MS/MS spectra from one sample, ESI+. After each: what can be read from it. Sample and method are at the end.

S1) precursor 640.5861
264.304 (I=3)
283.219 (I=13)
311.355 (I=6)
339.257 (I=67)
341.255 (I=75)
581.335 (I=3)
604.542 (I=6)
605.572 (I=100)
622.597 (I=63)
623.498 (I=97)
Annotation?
Best ion formula, uncertain: C39H78NO5+. Retention 1449 s.

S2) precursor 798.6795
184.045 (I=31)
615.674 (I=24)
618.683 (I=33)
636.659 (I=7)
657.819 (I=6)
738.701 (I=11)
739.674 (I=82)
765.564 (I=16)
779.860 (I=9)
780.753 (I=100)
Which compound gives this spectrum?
The ion is C47H92NO8+. This scan alone may not settle the call. Retention 1430 s.

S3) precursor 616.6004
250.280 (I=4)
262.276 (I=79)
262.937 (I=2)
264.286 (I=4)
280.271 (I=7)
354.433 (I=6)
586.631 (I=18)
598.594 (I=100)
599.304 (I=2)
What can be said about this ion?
Likely inorganic or metal-containing ion. Confidence 0.80. Retention 1439 s.

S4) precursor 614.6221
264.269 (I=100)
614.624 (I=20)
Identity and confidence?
Likely the lipid Cer 42:1;O2 (C42H83NO3, [M+H-2H2O]+). Confidence 0.88. Retention 1514 s.
Assigned peaks: 264.269 C18H34N+; 614.624 precursor

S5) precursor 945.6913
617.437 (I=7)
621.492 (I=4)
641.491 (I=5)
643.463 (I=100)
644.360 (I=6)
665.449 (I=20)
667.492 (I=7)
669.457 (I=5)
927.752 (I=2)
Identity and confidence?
Best ion formula, uncertain: C61H94NaO6+. This scan alone may not settle the call. Retention 1532 s.

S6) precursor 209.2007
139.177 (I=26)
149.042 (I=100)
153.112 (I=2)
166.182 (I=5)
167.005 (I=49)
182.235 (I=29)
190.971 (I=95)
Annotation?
The ion is C13H25N2+. This scan alone may not settle the call. Much of the strong signal is not assigned to this ion. Retention 1497 s.

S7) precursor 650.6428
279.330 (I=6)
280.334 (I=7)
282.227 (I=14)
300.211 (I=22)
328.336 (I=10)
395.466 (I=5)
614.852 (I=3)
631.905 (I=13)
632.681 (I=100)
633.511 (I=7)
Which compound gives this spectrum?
Best ion formula, uncertain: C42H84NO3+. Much of the strong signal is not assigned to this ion. Retention 1519 s.

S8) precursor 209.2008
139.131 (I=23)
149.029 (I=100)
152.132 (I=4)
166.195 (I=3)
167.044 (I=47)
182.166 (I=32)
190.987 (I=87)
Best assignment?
The ion is C13H25N2+. This scan alone may not settle the call. Much of the strong signal is not assigned to this ion. Retention 1525 s.

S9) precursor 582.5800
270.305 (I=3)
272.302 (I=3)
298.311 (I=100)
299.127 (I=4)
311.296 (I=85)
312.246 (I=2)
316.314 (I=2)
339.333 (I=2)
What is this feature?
The ion is C37H76NO3+. This scan alone may not settle the call. Confidence 0.93. Retention 1489 s.
Assigned peaks: 298.311 C19H40NO+

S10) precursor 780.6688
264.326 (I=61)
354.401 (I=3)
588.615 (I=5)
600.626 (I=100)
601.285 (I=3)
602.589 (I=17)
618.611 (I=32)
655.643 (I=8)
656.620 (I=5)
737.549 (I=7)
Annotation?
The ion is C47H90NO7+. This scan alone may not settle the call. Retention 1429 s.

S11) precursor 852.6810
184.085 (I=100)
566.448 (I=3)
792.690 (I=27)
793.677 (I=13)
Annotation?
Best ion formula, uncertain: C50H95NO7P+. This scan alone may not settle the call. Confidence 0.71. Retention 1426 s.

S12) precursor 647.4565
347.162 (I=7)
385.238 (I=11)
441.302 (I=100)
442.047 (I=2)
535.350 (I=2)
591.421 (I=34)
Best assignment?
The ion is C42H64O3P+. This scan alone may not settle the call. Retention 1478 s.

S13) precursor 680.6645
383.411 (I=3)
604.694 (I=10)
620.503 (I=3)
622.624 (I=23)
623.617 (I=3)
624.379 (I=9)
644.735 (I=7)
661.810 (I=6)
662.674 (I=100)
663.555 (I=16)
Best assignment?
Likely inorganic or metal-containing ion. Confidence 0.65. Retention 1463 s.

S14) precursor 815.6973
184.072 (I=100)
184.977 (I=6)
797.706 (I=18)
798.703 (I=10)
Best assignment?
Ion C47H96N2O6P+, likely [M+H]+ of C47H95N2O6P; structure open. Likely class: Sphingolipids. Confidence 0.91. Retention 1438 s.
Assigned peaks: 184.072 C5H15NO4P+

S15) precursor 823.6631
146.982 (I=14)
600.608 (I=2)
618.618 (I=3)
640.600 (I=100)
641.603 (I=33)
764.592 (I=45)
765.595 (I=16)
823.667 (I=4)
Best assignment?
Ion C46H93N2NaO6P+, likely [M+Na]+ of C46H93N2O6P; structure open. Likely class: Sphingolipids. Confidence 0.90. Retention 1419 s.
Assigned peaks: 146.982 C2H5NaO4P+; 764.592 C43H84NNaO6P+ (loss of C3H9N); 823.667 precursor

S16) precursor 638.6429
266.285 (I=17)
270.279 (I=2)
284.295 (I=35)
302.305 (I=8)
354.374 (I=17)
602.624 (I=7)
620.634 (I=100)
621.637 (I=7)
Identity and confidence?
Likely the lipid Cer 41:0;O2 (C41H83NO3, [M+H]+). Confidence 0.82. Retention 1503 s.
Assigned peaks: 266.285 C18H36N+; 284.295 C18H38NO+; 302.305 C18H40NO2+; 354.374 C23H48NO+; 602.624 C41H80NO+ (loss of 2 H2O); 620.634 C41H82NO2+ (loss of H2O)

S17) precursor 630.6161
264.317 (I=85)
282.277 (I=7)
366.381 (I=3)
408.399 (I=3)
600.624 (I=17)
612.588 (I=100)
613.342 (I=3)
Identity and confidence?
The ion is C42H80NO2+. This scan alone may not settle the call. Retention 1454 s.

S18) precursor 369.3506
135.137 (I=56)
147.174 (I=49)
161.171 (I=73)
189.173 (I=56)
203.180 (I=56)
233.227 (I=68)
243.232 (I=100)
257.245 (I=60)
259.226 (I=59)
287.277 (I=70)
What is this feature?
Best ion formula, uncertain: C27H45+. This scan alone may not settle the call. Much of the strong signal is not assigned to this ion. Retention 1504 s.

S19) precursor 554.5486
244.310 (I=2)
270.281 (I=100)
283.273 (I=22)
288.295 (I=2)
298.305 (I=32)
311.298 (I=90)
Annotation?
Best ion formula, uncertain: C35H72NO3+. This scan alone may not settle the call. Retention 1432 s.

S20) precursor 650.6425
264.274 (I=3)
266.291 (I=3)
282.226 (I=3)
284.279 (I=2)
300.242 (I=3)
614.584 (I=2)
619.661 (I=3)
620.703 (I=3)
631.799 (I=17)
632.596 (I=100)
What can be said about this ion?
The ion is C42H84NO3+. This scan alone may not settle the call. Much of the strong signal is not assigned to this ion. Retention 1482 s.

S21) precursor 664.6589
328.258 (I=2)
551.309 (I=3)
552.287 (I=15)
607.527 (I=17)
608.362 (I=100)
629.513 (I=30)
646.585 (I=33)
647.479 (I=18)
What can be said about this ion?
Best ion formula, uncertain: C43H86NO3+. This scan alone may not settle the call. Much of the strong signal is not assigned to this ion. Retention 1527 s.

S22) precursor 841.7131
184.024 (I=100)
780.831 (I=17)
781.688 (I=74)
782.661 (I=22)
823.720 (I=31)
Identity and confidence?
Best ion formula, uncertain: C49H98N2O6P+. This scan alone may not settle the call. Retention 1448 s.

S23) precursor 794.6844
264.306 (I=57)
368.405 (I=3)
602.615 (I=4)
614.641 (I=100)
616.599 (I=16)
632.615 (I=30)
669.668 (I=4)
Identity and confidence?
Best ion formula, uncertain: C48H92NO7+. This scan alone may not settle the call. Retention 1455 s.

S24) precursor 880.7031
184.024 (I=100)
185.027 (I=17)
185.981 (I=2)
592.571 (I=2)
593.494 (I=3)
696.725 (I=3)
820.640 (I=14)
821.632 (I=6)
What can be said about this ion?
Best ion formula, uncertain: C52H97NO7P+. What was isolated is the M+2 isotope of that ion. Retention 1424 s.

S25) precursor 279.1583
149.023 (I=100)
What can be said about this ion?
Ion C16H23O4+, likely [M+H]+ of C16H22O4; structure open. Likely class: Benzene and substituted derivatives. This scan alone may not settle the call. Confidence 0.81. Retention 1468 s.
Assigned peaks: 149.023 C8H5O3+ (loss of C8H18O)
Structure candidates for C16H22O4 [M+H]+, most likely first: Dibutyl phthalate, CCCCOC(=O)c1ccccc1C(=O)OCCCC 0.25; Diisobutyl phthalate, CC(C)COC(=O)c1ccccc1C(=O)OCC(C)C 0.07; Octyl hydrogen phthalate, CCCCCCCCOC(=O)c1ccccc1C(=O)O 0.05; none of these 0.63

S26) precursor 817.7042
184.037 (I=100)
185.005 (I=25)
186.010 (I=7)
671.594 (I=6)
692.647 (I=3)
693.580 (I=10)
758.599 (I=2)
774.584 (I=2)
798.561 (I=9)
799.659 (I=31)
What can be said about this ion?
Lipid SM 42:1;O2 (C47H95N2O6P, [M+H]+); chains and positions are not fixed. What was isolated is the M+2 isotope of that ion. Confidence 0.90. Retention 1433 s.

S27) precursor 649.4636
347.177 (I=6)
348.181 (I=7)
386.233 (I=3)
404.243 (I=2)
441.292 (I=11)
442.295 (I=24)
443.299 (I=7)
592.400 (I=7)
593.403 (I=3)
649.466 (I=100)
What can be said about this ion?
Best ion formula, uncertain: C42H64O3P+. What was isolated is the M+2 isotope of that ion. Retention 1468 s.

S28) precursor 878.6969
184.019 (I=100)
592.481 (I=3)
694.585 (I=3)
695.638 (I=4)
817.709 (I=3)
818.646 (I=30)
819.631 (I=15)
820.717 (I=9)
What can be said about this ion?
Best ion formula, uncertain: C52H97NO7P+. This scan alone may not settle the call. Much of the strong signal is not assigned to this ion. Retention 1429 s.

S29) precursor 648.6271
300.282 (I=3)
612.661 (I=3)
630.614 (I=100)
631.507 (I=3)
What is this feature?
Best ion formula, uncertain: C42H82NO3+. Retention 1457 s.

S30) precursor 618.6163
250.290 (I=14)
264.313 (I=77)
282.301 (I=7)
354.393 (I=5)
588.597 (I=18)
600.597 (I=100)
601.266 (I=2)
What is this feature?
The ion is C41H80NO2+. This scan alone may not settle the call. Retention 1485 s.

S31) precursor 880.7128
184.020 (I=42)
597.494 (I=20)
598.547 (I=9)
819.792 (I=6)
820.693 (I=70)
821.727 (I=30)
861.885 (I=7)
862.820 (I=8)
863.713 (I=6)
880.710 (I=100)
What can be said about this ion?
Best ion formula, uncertain: C52H99NO7P+. This scan alone may not settle the call. Retention 1484 s.

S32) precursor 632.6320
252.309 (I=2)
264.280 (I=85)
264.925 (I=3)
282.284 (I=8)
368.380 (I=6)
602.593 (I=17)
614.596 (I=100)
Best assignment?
Best ion formula, uncertain: C42H82NO2+. This scan alone may not settle the call. Retention 1510 s.

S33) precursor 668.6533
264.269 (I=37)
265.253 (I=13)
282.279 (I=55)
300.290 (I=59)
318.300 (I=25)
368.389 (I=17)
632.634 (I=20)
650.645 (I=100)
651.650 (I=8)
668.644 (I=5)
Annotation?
Likely the lipid Cer 42:0;O3 (C42H85NO4, [M+H]+). Confidence 0.72. Retention 1480 s.
Assigned peaks: 264.269 C18H34N+; 265.253 C18H33O+; 282.279 C18H36NO+; 300.290 C18H38NO2+; 318.300 C18H40NO3+; 368.389 C24H50NO+; 632.634 C42H82NO2+ (loss of 2 H2O); 650.645 C42H84NO3+ (loss of H2O)

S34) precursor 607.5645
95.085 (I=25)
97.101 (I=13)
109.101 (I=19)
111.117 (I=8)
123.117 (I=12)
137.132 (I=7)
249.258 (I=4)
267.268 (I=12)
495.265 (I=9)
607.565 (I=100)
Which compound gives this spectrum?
The ion is C39H75O4+. Likely class: Glycerolipids. Confidence 1.00. Retention 1497 s.
Assigned peaks: 95.085 C7H11+; 97.101 C7H13+; 109.101 C8H13+; 111.117 C8H15+; 123.117 C9H15+; 137.132 C10H17+; 249.258 C18H33+; 267.268 C18H35O+; 607.565 precursor

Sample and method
Species: Homo sapiens
Method: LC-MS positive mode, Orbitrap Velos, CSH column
Extract: modified Folch chloroform/methanol
Material: plasma
Project: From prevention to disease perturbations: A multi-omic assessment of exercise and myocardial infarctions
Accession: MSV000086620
